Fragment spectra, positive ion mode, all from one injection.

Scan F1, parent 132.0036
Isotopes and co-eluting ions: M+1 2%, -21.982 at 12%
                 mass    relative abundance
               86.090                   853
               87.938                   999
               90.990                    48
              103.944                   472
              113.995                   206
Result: Likely inorganic or metal-containing ion. This scan alone may not settle the call. RT 3.4 min. Energy setting: 35.

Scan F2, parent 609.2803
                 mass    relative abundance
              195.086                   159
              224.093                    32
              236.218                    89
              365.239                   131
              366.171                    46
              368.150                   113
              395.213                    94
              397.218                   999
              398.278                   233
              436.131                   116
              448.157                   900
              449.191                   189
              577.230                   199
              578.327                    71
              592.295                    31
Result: Main product ions: 449.191 C22H29N2O8+, 448.157 C22H26NO9+, 395.213 C27H27N2O+, 368.150 C21H22NO5+, 366.171 C22H24NO4+, 195.086 C7H15O6+. Ion formula probably C33H41N2O9+. RT 3.4 min. Energy setting: 35.
Possible structures for C33H40N2O9 [M+H]+ (probability): Reserpine, COC(=O)C1C2CC3c4[nH]c5cc(OC)ccc5c4CCN3CC2CC(OC(=O)c2cc(OC)c(OC)c(OC)c2)C1OC 0.30; Methoserpidine, COC(=O)C1C2CC3c4[nH]c5ccc(OC)cc5c4CCN3CC2CC(OC(=O)c2cc(OC)c(OC)c(OC)c2)C1OC 0.12; not listed 0.58

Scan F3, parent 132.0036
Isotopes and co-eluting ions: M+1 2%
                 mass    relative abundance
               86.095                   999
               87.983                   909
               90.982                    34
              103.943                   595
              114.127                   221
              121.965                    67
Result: Likely inorganic or metal-containing ion. This scan alone may not settle the call. RT 3.4 min. Energy setting: 35.

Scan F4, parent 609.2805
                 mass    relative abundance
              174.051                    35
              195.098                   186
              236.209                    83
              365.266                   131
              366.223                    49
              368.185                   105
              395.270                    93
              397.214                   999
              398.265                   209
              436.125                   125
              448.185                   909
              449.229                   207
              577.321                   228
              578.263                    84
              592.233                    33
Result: Peaks explained: 368.185 C22H26NO4+, 366.223 C27H28N+, 195.098 C6H15N2O5+. [M+H]+ of C33H40N2O9; best candidate, uncertain: Reserpine, COC(=O)C1C2CC3c4[nH]c5cc(OC)ccc5c4CCN3CC2CC(OC(=O)c2cc(OC)c(OC)c(OC)c2)C1OC. Likely class: Corynanthean-type alkaloids. RT 3.5 min. Energy setting: 35.
Possible structures for C33H40N2O9 [M+H]+ (probability): Reserpine, COC(=O)C1C2CC3c4[nH]c5cc(OC)ccc5c4CCN3CC2CC(OC(=O)c2cc(OC)c(OC)c(OC)c2)C1OC 0.56; Methoserpidine, COC(=O)C1C2CC3c4[nH]c5ccc(OC)cc5c4CCN3CC2CC(OC(=O)c2cc(OC)c(OC)c(OC)c2)C1OC 0.07; not listed 0.37

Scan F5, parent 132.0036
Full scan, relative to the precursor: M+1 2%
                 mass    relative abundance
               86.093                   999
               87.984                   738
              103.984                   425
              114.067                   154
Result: Likely inorganic or metal-containing ion. This scan alone may not settle the call. RT 3.5 min. Energy setting: 35.

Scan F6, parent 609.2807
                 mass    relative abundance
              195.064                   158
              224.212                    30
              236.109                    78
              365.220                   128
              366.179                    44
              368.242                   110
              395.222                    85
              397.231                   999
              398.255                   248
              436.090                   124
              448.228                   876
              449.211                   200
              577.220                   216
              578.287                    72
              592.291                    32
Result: Ion formula probably C33H41N2O9+. This scan alone may not settle the call. RT 3.5 min. Energy setting: 35.

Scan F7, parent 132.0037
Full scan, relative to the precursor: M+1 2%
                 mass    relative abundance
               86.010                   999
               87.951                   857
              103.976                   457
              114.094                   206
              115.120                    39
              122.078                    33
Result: Likely inorganic or metal-containing ion. This scan alone may not settle the call. RT 3.5 min. Energy setting: 35.

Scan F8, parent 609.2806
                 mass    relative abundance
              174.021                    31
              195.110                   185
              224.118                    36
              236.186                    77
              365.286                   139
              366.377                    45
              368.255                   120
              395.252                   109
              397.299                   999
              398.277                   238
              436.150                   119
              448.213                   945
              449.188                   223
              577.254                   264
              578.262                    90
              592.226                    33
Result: Precursor loses CH4O to 577.254. Ion formula probably C33H41N2O9+. This scan alone may not settle the call. RT 3.5 min. Energy setting: 35.

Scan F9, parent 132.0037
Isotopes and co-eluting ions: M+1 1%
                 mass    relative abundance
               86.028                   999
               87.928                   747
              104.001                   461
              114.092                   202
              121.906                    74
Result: Likely inorganic or metal-containing ion. This scan alone may not settle the call. RT 3.5 min. Energy setting: 35.

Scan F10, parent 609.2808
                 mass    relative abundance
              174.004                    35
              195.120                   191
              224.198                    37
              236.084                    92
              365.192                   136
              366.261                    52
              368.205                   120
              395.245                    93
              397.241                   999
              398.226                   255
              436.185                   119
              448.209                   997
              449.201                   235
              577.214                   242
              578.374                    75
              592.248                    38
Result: Ion formula probably C33H41N2O9+. This scan alone may not settle the call. RT 3.5 min. Energy setting: 35.

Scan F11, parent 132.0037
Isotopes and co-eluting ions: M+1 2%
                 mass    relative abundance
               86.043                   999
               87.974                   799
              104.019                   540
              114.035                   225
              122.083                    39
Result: Likely inorganic or metal-containing ion. This scan alone may not settle the call. RT 3.6 min. Energy setting: 35.

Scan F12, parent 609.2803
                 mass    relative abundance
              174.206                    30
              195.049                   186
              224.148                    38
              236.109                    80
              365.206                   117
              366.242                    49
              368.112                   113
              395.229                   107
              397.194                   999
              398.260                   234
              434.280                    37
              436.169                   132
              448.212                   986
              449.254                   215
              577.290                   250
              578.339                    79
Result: [M+H]+ of C33H40N2O9; best candidate, uncertain: Reserpine, COC(=O)C1C2CC3c4[nH]c5cc(OC)ccc5c4CCN3CC2CC(OC(=O)c2cc(OC)c(OC)c(OC)c2)C1OC. This scan alone may not settle the call. RT 3.6 min. Energy setting: 35.
Possible structures for C33H40N2O9 [M+H]+ (probability): Reserpine, COC(=O)C1C2CC3c4[nH]c5cc(OC)ccc5c4CCN3CC2CC(OC(=O)c2cc(OC)c(OC)c(OC)c2)C1OC 0.50; Methoserpidine, COC(=O)C1C2CC3c4[nH]c5ccc(OC)cc5c4CCN3CC2CC(OC(=O)c2cc(OC)c(OC)c(OC)c2)C1OC 0.26; not listed 0.24

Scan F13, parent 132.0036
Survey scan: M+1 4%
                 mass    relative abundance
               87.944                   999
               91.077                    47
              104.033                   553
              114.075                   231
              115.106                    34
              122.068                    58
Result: Likely inorganic or metal-containing ion. This scan alone may not settle the call. RT 3.6 min. Energy setting: 35.

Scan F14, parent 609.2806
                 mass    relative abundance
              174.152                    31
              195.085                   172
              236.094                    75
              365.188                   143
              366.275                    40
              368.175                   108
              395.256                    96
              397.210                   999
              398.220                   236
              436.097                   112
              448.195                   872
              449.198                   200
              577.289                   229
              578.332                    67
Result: [M+H]+ of C33H40N2O9; best candidate, uncertain: Reserpine, COC(=O)C1C2CC3c4[nH]c5cc(OC)ccc5c4CCN3CC2CC(OC(=O)c2cc(OC)c(OC)c(OC)c2)C1OC. RT 3.6 min. Energy setting: 35.
Possible structures for C33H40N2O9 [M+H]+ (probability): Reserpine, COC(=O)C1C2CC3c4[nH]c5cc(OC)ccc5c4CCN3CC2CC(OC(=O)c2cc(OC)c(OC)c(OC)c2)C1OC 0.69; Methoserpidine, COC(=O)C1C2CC3c4[nH]c5ccc(OC)cc5c4CCN3CC2CC(OC(=O)c2cc(OC)c(OC)c(OC)c2)C1OC 0.16; COC(=O)C1C(OC)C(OC(=O)c2cc(OC)c(OC)c(OC)c2)CC2CCN3CCc4c([nH]c5cc(OC)ccc45)C3C21 0.05; not listed 0.10

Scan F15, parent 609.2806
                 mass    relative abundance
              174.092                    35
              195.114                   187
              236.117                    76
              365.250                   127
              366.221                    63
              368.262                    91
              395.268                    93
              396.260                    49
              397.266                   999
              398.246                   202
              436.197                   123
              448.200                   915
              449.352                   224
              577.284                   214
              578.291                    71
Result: Fragments: 436.197 C22H30NO8+, 398.246 C28H32NO+, 397.266 C28H33N2+, 395.268 C25H35N2O2+, 366.221 C27H28N+, 195.114 C10H15N2O2+. [M+H]+ of C33H40N2O9; best candidate, uncertain: Reserpine, COC(=O)C1C2CC3c4[nH]c5cc(OC)ccc5c4CCN3CC2CC(OC(=O)c2cc(OC)c(OC)c(OC)c2)C1OC. RT 3.6 min. Energy setting: 35.
Possible structures for C33H40N2O9 [M+H]+ (probability): Reserpine, COC(=O)C1C2CC3c4[nH]c5cc(OC)ccc5c4CCN3CC2CC(OC(=O)c2cc(OC)c(OC)c(OC)c2)C1OC 0.62; Methoserpidine, COC(=O)C1C2CC3c4[nH]c5ccc(OC)cc5c4CCN3CC2CC(OC(=O)c2cc(OC)c(OC)c(OC)c2)C1OC 0.07; not listed 0.31

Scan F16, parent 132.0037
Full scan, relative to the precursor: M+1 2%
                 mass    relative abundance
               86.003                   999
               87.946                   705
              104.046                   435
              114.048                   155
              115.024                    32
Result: Likely inorganic or metal-containing ion. This scan alone may not settle the call. RT 3.6 min. Energy setting: 35.

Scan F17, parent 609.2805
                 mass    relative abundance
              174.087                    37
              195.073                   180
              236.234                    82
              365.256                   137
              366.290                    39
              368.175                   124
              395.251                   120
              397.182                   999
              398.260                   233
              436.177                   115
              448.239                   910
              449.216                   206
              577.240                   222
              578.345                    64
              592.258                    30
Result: [M+H]+ of C33H40N2O9; best candidate, uncertain: Reserpine, COC(=O)C1C2CC3c4[nH]c5cc(OC)ccc5c4CCN3CC2CC(OC(=O)c2cc(OC)c(OC)c(OC)c2)C1OC. This scan alone may not settle the call. RT 3.7 min. Energy setting: 35.
Possible structures for C33H40N2O9 [M+H]+ (probability): Reserpine, COC(=O)C1C2CC3c4[nH]c5cc(OC)ccc5c4CCN3CC2CC(OC(=O)c2cc(OC)c(OC)c(OC)c2)C1OC 0.58; Methoserpidine, COC(=O)C1C2CC3c4[nH]c5ccc(OC)cc5c4CCN3CC2CC(OC(=O)c2cc(OC)c(OC)c(OC)c2)C1OC 0.05; not listed 0.37

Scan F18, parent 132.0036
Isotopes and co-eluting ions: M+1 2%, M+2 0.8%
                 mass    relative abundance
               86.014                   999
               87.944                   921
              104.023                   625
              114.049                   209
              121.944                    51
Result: Likely inorganic or metal-containing ion. This scan alone may not settle the call. RT 3.7 min. Energy setting: 35.

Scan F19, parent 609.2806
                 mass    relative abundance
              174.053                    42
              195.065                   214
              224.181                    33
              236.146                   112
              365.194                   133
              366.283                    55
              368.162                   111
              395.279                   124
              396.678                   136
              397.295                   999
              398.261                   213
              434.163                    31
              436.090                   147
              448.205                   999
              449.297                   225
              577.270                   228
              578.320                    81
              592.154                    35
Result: Ion formula probably C33H41N2O9+. RT 3.7 min. Energy setting: 35.

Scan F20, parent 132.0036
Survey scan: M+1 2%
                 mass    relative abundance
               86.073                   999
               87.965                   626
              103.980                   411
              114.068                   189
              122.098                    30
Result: Likely inorganic or metal-containing ion. This scan alone may not settle the call. RT 3.7 min. Energy setting: 35.

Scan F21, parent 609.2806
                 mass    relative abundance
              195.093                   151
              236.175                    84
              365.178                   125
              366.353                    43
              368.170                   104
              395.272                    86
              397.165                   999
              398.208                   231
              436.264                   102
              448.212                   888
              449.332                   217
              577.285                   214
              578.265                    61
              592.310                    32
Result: [M+H]+ of C33H40N2O9; best candidate, uncertain: Reserpine, COC(=O)C1C2CC3c4[nH]c5cc(OC)ccc5c4CCN3CC2CC(OC(=O)c2cc(OC)c(OC)c(OC)c2)C1OC. This scan alone may not settle the call. RT 3.7 min. Energy setting: 35.
Possible structures for C33H40N2O9 [M+H]+ (probability): Reserpine, COC(=O)C1C2CC3c4[nH]c5cc(OC)ccc5c4CCN3CC2CC(OC(=O)c2cc(OC)c(OC)c(OC)c2)C1OC 0.66; Methoserpidine, COC(=O)C1C2CC3c4[nH]c5ccc(OC)cc5c4CCN3CC2CC(OC(=O)c2cc(OC)c(OC)c(OC)c2)C1OC 0.15; not listed 0.19

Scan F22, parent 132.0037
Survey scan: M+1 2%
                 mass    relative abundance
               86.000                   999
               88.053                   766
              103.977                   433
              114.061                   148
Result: Likely inorganic or metal-containing ion. This scan alone may not settle the call. RT 3.7 min. Energy setting: 35.

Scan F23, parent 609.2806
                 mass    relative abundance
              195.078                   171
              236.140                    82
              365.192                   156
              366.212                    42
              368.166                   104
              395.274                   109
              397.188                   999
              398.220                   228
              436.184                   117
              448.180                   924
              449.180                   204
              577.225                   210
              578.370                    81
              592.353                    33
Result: [M+H]+ of C33H40N2O9; best candidate, uncertain: Reserpine, COC(=O)C1C2CC3c4[nH]c5cc(OC)ccc5c4CCN3CC2CC(OC(=O)c2cc(OC)c(OC)c(OC)c2)C1OC. This scan alone may not settle the call. RT 3.8 min. Energy setting: 35.
Possible structures for C33H40N2O9 [M+H]+ (probability): Reserpine, COC(=O)C1C2CC3c4[nH]c5cc(OC)ccc5c4CCN3CC2CC(OC(=O)c2cc(OC)c(OC)c(OC)c2)C1OC 0.69; Methoserpidine, COC(=O)C1C2CC3c4[nH]c5ccc(OC)cc5c4CCN3CC2CC(OC(=O)c2cc(OC)c(OC)c(OC)c2)C1OC 0.14; not listed 0.17

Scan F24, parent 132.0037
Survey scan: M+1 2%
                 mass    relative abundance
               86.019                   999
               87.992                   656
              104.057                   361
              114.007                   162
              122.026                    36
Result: Likely inorganic or metal-containing ion. This scan alone may not settle the call. RT 3.8 min. Energy setting: 35.

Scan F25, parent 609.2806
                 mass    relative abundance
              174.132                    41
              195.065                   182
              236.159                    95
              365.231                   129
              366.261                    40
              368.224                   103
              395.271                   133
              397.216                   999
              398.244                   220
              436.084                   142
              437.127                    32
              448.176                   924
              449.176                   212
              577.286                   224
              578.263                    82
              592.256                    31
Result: Fragments: 448.176 C26H26NO6+, 368.224 C23H30NO3+, 195.065 C10H11O4+. [M+H]+ of C33H40N2O9; best candidate, uncertain: Reserpine, COC(=O)C1C2CC3c4[nH]c5cc(OC)ccc5c4CCN3CC2CC(OC(=O)c2cc(OC)c(OC)c(OC)c2)C1OC. RT 3.8 min. Energy setting: 35.
Possible structures for C33H40N2O9 [M+H]+ (probability): Reserpine, COC(=O)C1C2CC3c4[nH]c5cc(OC)ccc5c4CCN3CC2CC(OC(=O)c2cc(OC)c(OC)c(OC)c2)C1OC 0.56; Methoserpidine, COC(=O)C1C2CC3c4[nH]c5ccc(OC)cc5c4CCN3CC2CC(OC(=O)c2cc(OC)c(OC)c(OC)c2)C1OC 0.18; not listed 0.26

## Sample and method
Source given for the study: Cucurbita maxima
Mass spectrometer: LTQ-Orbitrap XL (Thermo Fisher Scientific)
Sample: treatment: boiled; tissue: fruit; organism: Cucurbita maxima; isolate: KDRI2022_SE67_CM0001
Dataset: LC-MS analysis of boiled squash
